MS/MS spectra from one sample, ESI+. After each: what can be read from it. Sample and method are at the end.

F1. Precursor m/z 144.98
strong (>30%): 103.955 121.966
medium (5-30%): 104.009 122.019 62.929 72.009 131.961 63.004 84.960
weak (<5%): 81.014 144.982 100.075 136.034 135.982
Likely inorganic or metal-containing ion. Confidence 0.80. Elutes at 870 s.

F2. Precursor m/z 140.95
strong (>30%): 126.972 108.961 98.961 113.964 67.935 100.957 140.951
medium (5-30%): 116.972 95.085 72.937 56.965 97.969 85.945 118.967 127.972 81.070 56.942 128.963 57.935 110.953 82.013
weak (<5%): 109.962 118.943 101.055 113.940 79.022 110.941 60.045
Likely inorganic or metal-containing ion. Confidence 0.80. Elutes at 868 s.

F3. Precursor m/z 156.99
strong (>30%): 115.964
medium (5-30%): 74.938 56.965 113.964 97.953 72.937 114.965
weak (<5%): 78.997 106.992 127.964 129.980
Likely inorganic or metal-containing ion. Confidence 0.80. Elutes at 865 s.

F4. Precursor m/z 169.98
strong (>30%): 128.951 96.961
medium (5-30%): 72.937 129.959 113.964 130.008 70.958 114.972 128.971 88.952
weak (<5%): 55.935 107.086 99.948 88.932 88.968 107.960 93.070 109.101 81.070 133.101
Likely inorganic or metal-containing ion. Confidence 0.80. Elutes at 876 s.

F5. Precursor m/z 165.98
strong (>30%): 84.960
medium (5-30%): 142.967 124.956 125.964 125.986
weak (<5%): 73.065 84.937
Likely inorganic or metal-containing ion. Confidence 0.80. Elutes at 872 s.

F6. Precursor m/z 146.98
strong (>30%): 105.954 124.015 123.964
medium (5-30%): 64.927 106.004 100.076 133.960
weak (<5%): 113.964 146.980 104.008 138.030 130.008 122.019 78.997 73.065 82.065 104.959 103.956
Likely inorganic or metal-containing ion. A better scan would help confirm this. Confidence 0.75. Elutes at 872 s.

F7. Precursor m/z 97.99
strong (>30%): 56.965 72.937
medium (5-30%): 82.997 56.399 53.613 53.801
Likely inorganic or metal-containing ion. Confidence 0.80. Elutes at 868 s.

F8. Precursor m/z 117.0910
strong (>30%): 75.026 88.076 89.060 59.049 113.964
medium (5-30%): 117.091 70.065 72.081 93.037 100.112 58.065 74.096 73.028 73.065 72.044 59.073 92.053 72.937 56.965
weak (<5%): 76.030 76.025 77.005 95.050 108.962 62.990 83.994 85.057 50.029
Fragments with one fitting formula: 89.060 C4H9O2+, 88.076 C4H10NO+, 73.028 C3H5O2+, 72.081 C4H10N+, 72.044 C3H6NO+, 70.065 C4H8N+, 59.049 C3H7O+, 58.065 C3H8N+. Commonly read as 89.060 (polyethylene glycol unit), 70.065 (proline immonium), though other structures fit. No confident formula. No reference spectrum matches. Elutes at 875 s.

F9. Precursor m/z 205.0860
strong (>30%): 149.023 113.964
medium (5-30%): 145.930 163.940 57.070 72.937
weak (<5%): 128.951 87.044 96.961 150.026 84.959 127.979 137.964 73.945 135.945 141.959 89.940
Fragments with one fitting formula: 57.070 C4H9+. No confident formula. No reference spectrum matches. Elutes at 877 s.

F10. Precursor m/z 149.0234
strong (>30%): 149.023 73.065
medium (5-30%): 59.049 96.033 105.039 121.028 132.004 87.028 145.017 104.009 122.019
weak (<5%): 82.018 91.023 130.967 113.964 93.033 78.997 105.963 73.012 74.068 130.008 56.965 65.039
No confident formula. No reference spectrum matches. Elutes at 876 s.

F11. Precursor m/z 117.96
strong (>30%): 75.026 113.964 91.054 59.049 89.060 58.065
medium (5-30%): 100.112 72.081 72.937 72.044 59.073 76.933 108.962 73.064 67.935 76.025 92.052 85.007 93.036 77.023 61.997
No confident formula. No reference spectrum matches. Elutes at 869 s.

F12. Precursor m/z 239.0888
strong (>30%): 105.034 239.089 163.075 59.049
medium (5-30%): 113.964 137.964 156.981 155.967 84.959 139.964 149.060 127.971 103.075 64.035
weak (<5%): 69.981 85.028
Fragments with one fitting formula: 59.049 C3H7O+. No confident formula. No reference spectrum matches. Elutes at 867 s.

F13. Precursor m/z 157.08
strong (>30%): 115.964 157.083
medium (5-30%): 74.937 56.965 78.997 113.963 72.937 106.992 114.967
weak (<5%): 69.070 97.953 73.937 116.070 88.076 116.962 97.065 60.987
Likely inorganic or metal-containing ion. A better scan would help confirm this. Confidence 0.78. Elutes at 870 s.

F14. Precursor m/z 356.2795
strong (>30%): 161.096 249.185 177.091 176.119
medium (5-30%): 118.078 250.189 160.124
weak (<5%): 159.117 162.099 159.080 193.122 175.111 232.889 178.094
No confident formula. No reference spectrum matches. Elutes at 867 s.

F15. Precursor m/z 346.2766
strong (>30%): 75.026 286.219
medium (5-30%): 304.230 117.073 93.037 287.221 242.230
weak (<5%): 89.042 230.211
No confident formula. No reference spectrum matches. Elutes at 876 s.

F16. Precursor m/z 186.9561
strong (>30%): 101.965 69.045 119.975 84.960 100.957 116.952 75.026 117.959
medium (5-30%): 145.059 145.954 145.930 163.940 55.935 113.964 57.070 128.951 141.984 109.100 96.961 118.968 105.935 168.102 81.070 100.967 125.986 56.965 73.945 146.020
Likely inorganic or metal-containing ion. Confidence 0.80. Elutes at 866 s.

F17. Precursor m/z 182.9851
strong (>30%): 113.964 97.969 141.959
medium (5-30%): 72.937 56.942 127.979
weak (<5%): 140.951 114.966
Likely inorganic or metal-containing ion. Confidence 0.80. Elutes at 872 s.

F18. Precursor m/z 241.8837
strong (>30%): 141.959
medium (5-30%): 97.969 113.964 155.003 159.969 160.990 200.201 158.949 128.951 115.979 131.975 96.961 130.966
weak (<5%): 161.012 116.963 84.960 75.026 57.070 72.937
Likely inorganic or metal-containing ion. Confidence 0.80. Elutes at 874 s.

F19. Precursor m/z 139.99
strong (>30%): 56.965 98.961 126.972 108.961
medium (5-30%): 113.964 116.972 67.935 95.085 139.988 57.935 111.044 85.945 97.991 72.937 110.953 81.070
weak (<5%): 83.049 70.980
Likely inorganic or metal-containing ion. Confidence 0.80. Elutes at 870 s.

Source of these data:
The study covers: Bacteria, Fungi
MS platform: Q Exactive Plus
Study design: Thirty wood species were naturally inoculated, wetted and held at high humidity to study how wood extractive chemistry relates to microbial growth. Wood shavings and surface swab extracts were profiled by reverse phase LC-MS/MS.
This injection: material: surface swab extract (ethanol) of wetted wood coupon; method: reverse phase LC-MS/MS, Q Exactive Plus; extract: ethanol swab extract
Title: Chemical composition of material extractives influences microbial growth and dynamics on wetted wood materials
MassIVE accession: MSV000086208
